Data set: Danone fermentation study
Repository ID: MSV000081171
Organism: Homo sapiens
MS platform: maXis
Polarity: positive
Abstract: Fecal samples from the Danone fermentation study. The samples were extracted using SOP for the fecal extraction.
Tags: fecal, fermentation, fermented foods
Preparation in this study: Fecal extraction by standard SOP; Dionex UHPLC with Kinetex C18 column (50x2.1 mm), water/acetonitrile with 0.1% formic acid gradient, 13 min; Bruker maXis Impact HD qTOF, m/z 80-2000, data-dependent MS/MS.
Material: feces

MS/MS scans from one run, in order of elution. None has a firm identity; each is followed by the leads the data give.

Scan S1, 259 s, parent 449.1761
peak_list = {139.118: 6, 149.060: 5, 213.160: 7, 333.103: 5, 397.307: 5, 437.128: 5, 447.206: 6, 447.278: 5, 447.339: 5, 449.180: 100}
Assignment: Ion formula probably C21H30NaO9+. A better scan would help confirm this.

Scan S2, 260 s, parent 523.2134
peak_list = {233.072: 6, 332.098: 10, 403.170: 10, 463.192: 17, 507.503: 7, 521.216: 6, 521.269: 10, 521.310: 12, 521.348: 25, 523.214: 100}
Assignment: Losses from the precursor: C2H4O2 to 463.192. Ion formula probably C24H36NaO11+. A better scan would help confirm this.

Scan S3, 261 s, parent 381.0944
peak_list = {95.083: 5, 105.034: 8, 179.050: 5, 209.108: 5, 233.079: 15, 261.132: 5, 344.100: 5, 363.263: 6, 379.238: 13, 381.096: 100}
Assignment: Peaks explained: 233.079 C11H14NaO4+, 105.034 C7H5O+. Ion formula probably C19H18NaO7+.

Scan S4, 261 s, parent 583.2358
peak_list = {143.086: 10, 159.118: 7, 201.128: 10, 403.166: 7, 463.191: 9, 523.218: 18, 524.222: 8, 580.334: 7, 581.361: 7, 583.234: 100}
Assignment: Ion formula probably C26H40NaO13+. A better scan would help confirm this.

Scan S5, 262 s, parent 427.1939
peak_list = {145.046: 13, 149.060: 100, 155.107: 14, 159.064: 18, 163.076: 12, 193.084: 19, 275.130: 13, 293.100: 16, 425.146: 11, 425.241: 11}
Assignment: Small ions: 155.107 C9H15O2+. No formula scored well. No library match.

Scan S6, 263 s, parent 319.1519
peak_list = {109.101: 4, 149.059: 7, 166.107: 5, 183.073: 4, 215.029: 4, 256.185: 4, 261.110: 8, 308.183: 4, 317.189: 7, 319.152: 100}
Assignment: Ion formula probably C18H23O5+. A better scan would help confirm this.

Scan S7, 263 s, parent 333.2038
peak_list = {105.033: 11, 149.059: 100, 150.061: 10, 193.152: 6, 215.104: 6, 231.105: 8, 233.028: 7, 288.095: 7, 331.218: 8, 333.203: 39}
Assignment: Ion formula probably C18H30NaO4+. (p = 0.59)

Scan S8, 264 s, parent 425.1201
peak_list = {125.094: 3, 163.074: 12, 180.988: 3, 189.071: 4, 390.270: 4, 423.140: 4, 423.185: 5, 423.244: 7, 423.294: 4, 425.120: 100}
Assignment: Ion formula probably C21H22NaO8+.

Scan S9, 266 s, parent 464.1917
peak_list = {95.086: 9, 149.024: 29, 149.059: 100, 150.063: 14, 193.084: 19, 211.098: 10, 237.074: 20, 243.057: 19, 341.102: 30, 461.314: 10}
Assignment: C23H30NO9+; most likely C23H26O9 as [M+NH4]+. No structure assigned. Class: Benzene and substituted derivatives. A better scan would help confirm this. (p = 0.89)

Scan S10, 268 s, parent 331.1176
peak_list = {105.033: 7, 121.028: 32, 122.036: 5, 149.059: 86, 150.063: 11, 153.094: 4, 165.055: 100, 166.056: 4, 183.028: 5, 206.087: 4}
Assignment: C18H19O6+; most likely C18H18O6 as [M+H]+. No structure assigned. Class: Benzene and substituted derivatives. A better scan would help confirm this. (p = 0.93).
Chance of each structure for C18H18O6 [M+H]+: 15% O=C(OCCOCCOC(=O)c1ccc(O)cc1)c1ccccc1 (in silico) | 6% O=C(OCCOCCOC(=O)c1ccccc1O)c1ccccc1 (in silico) | 79% other

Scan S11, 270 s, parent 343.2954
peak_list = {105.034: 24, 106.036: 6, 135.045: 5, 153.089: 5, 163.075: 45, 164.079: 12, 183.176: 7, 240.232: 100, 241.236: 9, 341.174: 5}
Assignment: Ion formula probably C19H39N2O3+. A better scan would help confirm this. (p = 0.87)

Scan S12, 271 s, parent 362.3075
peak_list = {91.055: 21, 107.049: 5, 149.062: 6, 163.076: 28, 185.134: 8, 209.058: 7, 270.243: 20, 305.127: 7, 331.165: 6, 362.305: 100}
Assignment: Composition C23H40NO2+; not identified further. A better scan would help confirm this.

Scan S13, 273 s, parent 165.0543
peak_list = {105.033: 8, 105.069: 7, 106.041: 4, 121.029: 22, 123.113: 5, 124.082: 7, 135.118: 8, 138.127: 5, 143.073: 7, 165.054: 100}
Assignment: Losses from the precursor: C2H4O2 to 105.033. Peaks explained: 121.029 C7H5O2+, 105.033 C7H5O+. Ion formula probably C9H9O3+.

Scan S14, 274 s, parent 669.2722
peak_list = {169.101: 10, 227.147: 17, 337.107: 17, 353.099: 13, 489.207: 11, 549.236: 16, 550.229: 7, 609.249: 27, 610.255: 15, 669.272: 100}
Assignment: Losses from the precursor: C2H4O2 to 609.249, C6H12O6 to 489.207. Assigned ions: 609.249 C28H42NaO13+, 489.207 C24H34NaO9+, 337.107 C20H17O5+, 169.101 C13H13+. Ion formula probably C30H46NaO15+. (p = 0.69)

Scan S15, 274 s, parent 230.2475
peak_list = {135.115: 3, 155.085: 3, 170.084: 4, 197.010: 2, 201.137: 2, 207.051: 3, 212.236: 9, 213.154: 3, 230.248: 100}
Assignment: Losses from the precursor: H2O to 212.236. Ion formula probably C14H32NO+.

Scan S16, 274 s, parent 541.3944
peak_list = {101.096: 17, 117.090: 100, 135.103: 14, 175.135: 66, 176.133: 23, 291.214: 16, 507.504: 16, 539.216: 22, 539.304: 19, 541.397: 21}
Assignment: [M+H]+ of C27H56O10, probably PPG (9), CC(O)COC(C)COC(C)COC(C)COC(C)COC(C)COC(C)COC(C)COC(C)CO. Much of the strong signal is not assigned to this ion.

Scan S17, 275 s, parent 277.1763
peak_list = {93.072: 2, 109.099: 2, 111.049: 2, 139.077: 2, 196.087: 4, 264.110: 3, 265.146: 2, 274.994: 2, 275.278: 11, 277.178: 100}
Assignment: Ion formula probably C15H26NaO3+. A better scan would help confirm this.

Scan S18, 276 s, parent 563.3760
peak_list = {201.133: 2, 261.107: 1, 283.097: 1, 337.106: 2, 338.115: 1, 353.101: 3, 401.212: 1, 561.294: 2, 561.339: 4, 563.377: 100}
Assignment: Ion formula probably C27H56NaO10+. This ion alone may not settle the call.

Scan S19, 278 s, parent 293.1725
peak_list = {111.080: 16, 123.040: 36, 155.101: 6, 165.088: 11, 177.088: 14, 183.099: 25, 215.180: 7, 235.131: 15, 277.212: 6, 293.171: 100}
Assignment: Ion formula probably C15H26NaO4+.

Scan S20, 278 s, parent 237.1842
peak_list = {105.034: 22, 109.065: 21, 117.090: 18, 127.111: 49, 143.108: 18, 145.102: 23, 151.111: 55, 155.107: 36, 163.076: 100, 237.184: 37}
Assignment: Fragment formulas: 151.111 C10H15O+, 127.111 C8H15O+. Composition C15H25O2+; not identified further. (p = 0.98).
Chance of each structure for C15H24O2 [M+H]+: 25% Capsidiol, C=C(C)C1CC=C2C(O)CC(O)C(C)C2(C)C1 | 7% C=CC(C)(O)CC1C=C(C)CC(C=C(C)C)O1 | 4% C=CC(C)(O)CC=CC1(C)CCC(C(=C)C)O1 | 64% other

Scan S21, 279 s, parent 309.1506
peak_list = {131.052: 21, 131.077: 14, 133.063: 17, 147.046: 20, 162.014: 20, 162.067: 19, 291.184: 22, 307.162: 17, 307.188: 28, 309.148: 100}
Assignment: No formula scored well. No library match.

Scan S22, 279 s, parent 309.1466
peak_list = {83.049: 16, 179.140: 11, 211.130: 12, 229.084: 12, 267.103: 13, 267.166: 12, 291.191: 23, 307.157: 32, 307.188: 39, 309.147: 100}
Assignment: Ion formula probably C20H21O3+. A better scan would help confirm this.

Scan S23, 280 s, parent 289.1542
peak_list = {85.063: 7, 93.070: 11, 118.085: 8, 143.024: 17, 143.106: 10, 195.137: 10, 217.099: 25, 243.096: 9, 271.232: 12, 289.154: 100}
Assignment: Ion formula probably C12H27NaO4P+. This ion alone may not settle the call.

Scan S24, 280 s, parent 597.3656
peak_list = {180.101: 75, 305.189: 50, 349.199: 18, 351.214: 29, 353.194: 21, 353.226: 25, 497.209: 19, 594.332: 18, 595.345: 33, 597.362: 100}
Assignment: [M+H]+ of C33H48N4O6, probably Stercobilinogen, CCC1C(=O)NC(Cc2[nH]c(Cc3[nH]c(CC4NC(=O)C(C)C4CC)c(C)c3CCC(=O)O)c(CCC(=O)O)c2C)C1C. (p = 0.72).
Chance of each structure for C33H48N4O6 [M+H]+: 72% Stercobilinogen, CCC1C(=O)NC(Cc2[nH]c(Cc3[nH]c(CC4NC(=O)C(C)C4CC)c(C)c3CCC(=O)O)c(CCC(=O)O)c2C)C1C | 28% other

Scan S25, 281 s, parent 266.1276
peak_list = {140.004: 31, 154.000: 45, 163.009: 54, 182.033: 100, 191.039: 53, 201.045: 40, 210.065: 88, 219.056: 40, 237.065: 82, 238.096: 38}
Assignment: Losses from the precursor: C2H4 to 238.096, C4H8 to 210.065. No formula scored well. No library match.

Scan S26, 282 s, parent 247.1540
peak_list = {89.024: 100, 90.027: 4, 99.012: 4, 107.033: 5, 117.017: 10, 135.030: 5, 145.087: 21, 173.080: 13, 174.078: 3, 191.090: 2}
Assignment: C12H23O5+; most likely C12H22O5 as [M+H]+. No structure assigned. A better scan would help confirm this. (p = 0.93).
Chance of each structure for C12H22O5 [M+H]+: 17% dibutyl (s)-malate, CCCCOC(=O)CC(O)C(=O)OCCCC | 5% butyl 2-(2-butoxy-2-oxoethoxy)acetate, CCCCOC(=O)COCC(=O)OCCCC | 78% other

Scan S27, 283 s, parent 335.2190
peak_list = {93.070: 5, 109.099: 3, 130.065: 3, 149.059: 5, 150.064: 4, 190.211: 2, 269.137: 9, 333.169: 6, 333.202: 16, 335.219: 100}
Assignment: Assigned ions: 149.059 C9H9O2+, 93.070 C7H9+. Ion formula probably C18H32NaO4+.

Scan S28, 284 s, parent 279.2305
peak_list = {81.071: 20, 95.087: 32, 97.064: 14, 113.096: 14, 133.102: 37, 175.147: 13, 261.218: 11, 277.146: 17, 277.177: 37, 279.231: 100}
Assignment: Composition C18H31O2+; not identified further. A better scan would help confirm this.

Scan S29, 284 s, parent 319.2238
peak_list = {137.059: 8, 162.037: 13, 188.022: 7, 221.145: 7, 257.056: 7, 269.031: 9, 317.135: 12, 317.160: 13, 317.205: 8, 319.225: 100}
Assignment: Composition C18H32NaO3+; not identified further. This ion alone may not settle the call.

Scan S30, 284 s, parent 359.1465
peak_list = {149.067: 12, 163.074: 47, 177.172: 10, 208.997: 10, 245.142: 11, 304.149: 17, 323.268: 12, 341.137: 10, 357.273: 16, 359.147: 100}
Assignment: Ion formula probably C18H24NaO6+.

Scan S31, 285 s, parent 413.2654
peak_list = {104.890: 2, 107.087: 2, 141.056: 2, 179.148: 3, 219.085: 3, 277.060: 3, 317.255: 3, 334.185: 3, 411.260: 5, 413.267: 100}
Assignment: Ion formula probably C24H38NaO4+. A better scan would help confirm this.

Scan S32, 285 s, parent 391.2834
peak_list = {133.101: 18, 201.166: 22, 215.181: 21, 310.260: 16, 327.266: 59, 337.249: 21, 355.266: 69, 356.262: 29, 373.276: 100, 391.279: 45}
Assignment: Losses from the precursor: CH2O2 + H2O to 327.266. Composition C24H39O4+; not identified further. A better scan would help confirm this.

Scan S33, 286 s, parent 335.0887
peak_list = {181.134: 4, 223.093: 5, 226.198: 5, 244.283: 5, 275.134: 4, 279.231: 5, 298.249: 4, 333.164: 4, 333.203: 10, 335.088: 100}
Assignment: Composition C18H16NaO5+; not identified further. This ion alone may not settle the call.

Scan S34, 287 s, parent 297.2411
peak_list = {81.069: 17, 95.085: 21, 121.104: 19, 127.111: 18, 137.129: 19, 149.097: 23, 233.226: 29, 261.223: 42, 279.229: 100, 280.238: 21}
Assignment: Losses from the precursor: CH2O2 + H2O to 233.226. Ion formula probably C18H33O3+.
